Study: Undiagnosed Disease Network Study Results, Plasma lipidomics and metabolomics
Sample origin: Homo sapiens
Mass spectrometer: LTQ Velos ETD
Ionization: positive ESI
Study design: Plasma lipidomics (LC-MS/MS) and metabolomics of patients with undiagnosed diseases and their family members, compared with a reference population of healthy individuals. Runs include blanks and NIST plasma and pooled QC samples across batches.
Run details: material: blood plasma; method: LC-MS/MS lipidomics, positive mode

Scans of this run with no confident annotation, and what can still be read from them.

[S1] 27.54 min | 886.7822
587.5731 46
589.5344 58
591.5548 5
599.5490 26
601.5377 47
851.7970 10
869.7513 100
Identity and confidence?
Best ion formula, uncertain: C56H104NO6+.

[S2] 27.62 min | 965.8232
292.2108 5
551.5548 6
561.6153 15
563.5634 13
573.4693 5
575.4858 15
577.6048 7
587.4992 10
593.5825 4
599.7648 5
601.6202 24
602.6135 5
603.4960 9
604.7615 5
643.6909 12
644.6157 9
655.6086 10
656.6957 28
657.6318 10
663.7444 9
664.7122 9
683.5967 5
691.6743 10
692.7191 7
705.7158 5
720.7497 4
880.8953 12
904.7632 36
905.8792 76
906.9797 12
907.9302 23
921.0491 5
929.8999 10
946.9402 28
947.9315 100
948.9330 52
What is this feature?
Best ion formula, uncertain: C61H109N2O6+. This ion alone may not settle the call.

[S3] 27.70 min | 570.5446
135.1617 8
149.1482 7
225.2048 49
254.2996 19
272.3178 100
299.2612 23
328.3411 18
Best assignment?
Best ion formula, uncertain: C35H72NO4+. This scan alone may not settle the call.

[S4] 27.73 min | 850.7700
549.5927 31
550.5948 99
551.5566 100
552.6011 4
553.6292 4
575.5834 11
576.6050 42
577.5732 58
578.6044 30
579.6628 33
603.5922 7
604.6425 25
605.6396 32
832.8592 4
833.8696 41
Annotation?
Best ion formula, uncertain: C53H102NO6+. The selected precursor is its M+2 isotope peak.

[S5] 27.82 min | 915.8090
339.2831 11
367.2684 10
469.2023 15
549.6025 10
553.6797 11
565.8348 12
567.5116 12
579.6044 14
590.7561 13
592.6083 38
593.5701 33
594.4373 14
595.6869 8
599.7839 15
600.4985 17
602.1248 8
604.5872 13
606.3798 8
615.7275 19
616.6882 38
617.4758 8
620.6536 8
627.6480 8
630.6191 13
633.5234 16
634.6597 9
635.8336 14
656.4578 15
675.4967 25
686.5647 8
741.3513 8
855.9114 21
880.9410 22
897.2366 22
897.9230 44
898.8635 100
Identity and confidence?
Best ion formula, uncertain: C57H107N2O6+. This ion alone may not settle the call.

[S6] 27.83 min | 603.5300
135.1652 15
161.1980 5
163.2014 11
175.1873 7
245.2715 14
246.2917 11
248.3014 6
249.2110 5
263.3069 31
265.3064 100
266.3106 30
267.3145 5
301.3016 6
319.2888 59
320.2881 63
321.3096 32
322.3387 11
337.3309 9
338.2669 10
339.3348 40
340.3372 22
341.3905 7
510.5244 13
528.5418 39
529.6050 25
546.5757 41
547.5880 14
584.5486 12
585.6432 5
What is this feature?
Ion formula C39H71O4+; adduct and structure open. This scan alone may not settle the call.

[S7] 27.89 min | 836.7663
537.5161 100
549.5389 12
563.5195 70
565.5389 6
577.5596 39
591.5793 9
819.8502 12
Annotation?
Ion formula C52H102NO6+; adduct and structure open. This scan alone may not settle the call.

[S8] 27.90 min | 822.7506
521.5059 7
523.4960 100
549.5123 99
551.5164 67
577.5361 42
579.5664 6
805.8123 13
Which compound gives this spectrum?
Best ion formula, uncertain: C51H100NO6+.

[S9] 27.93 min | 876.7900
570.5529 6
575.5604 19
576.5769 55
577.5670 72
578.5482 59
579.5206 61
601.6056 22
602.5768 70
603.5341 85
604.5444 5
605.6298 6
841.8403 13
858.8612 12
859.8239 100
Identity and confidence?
Best ion formula, uncertain: C55H104NO6+. The selected precursor is its M+2 isotope peak.

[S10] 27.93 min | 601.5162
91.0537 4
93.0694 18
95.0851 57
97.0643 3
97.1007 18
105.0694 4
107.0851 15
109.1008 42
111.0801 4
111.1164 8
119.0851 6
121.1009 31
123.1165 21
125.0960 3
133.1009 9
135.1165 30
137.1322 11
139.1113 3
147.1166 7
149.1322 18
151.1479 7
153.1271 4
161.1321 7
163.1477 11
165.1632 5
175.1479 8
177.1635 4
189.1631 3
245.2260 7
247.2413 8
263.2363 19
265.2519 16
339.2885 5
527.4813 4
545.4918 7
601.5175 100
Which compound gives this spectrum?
Best ion formula, uncertain: C39H69O4+.
Peak formulas, by exact mass: 91.0537 C7H7+; 93.0694 C7H9+; 95.0851 C7H11+; 97.0643 C6H9O+; 97.1007 C7H13+; 105.0694 C8H9+; 107.0851 C8H11+; 109.1008 C8H13+; 111.0801 C7H11O+; 111.1164 C8H15+; 119.0851 C9H11+; 121.1009 C9H13+; 123.1165 C9H15+; 125.0960 C8H13O+; 133.1009 C10H13+; 135.1165 C10H15+; 137.1322 C10H17+; 139.1113 C9H15O+; 147.1166 C11H15+; 149.1322 C11H17+; 151.1479 C11H19+; 153.1271 C10H17O+; 161.1321 C12H17+; 163.1477 C12H19+; 165.1632 C12H21+; 175.1479 C13H19+; 177.1635 C13H21+; 189.1631 C14H21+; 245.2260 C18H29+; 247.2413 C18H31+; 263.2363 C18H31O+; 265.2519 C18H33O+; 339.2885 C21H39O3+; 527.4813 C36H63O2+ (loss of C3H6O2); 545.4918 C36H65O3+ (loss of C3H4O); 601.5175 C39H69O4+ (precursor)

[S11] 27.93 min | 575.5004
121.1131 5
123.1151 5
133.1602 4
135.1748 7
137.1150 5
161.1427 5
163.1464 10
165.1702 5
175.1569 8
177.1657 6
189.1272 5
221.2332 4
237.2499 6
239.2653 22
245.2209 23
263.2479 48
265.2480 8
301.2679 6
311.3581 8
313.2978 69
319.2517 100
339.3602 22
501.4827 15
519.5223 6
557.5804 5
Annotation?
Ion formula C37H67O4+; adduct and structure open. This scan alone may not settle the call.

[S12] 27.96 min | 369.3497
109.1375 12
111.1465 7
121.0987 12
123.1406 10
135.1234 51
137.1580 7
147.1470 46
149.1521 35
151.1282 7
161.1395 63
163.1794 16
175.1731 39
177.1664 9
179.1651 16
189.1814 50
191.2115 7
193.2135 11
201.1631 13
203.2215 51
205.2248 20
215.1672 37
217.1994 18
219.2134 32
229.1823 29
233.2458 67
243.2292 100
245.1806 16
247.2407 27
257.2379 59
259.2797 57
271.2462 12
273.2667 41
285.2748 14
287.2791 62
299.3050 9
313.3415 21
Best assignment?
Best ion formula, uncertain: C27H45+. This scan alone may not settle the call. Some main peaks are unassigned, so the spectrum may be mixed.

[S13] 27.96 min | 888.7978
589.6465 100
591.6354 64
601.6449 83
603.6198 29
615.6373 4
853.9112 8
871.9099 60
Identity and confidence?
Best ion formula, uncertain: C56H106NO6+. This scan alone may not settle the call.

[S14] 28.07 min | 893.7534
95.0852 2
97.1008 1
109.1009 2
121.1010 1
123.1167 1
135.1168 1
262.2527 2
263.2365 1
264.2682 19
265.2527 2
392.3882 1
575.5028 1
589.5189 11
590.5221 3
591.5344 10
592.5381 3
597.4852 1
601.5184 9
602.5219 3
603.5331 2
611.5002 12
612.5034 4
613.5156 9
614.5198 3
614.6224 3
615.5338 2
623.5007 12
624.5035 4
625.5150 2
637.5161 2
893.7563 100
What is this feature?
Ion formula C56H102NaO6+; adduct and structure open. Likely class: Glycerolipids.
Peak formulas, by exact mass: 95.0852 C7H11+; 97.1008 C7H13+; 109.1009 C8H13+; 121.1010 C9H13+; 123.1167 C9H15+; 135.1168 C10H15+; 263.2365 C18H31O+; 265.2527 C18H33O+; 575.5028 C37H67O4+; 589.5189 C38H69O4+; 591.5344 C38H71O4+; 601.5184 C39H69O4+; 615.5338 C40H71O4+; 623.5007 C39H68NaO4+; 637.5161 C40H70NaO4+; 893.7563 C56H102NaO6+ (precursor)

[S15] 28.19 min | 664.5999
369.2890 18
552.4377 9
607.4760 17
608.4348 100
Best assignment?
Best ion formula, uncertain: C45H78NO2+. This scan alone may not settle the call. Some main peaks are unassigned, so the spectrum may be mixed.

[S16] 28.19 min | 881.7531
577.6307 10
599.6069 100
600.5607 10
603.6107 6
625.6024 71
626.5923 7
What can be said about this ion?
Ion C55H102NaO6+, likely [M+Na]+ of C55H102O6; structure open. Likely class: Glycerolipids. This scan alone may not settle the call.
Peak formulas, by exact mass: 599.6069 C40H80NaO+
